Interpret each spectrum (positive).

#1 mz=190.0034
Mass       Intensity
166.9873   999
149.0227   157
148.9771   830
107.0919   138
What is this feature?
Likely inorganic or metal-containing ion. A better scan would help confirm this. Confidence 0.78. Eluted at 733 s.

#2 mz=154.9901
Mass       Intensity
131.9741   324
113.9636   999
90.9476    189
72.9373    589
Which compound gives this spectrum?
Likely inorganic or metal-containing ion. Confidence 0.80. Eluted at 734 s.

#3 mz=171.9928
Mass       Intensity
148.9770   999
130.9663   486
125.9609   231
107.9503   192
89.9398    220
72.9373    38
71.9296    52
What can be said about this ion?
Likely inorganic or metal-containing ion. Confidence 0.80. Eluted at 737 s.

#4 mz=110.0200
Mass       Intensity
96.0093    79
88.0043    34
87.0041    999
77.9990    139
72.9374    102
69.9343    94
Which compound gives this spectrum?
Probably not a sample metabolite as such: magnesium adduct ion, MgC2H4N3O+. A better scan would help confirm this. Confidence 0.90. Eluted at 738 s.

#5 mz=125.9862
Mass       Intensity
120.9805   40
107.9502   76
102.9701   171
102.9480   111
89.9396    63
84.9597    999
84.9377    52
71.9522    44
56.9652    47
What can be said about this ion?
Likely inorganic or metal-containing ion. Confidence 0.80. Eluted at 739 s.

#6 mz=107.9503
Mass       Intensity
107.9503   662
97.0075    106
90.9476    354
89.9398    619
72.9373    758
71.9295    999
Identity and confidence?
Likely inorganic or metal-containing ion. Confidence 0.80. Eluted at 742 s.

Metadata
Source: Rattus norvegicus
MS platform: Q Exactive
Extract: 50% MeOH
Setting: site MI
Method: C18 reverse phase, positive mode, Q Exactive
Material: cecum
Data set: CMI - SEED - Cecum Metabolomics
Accession: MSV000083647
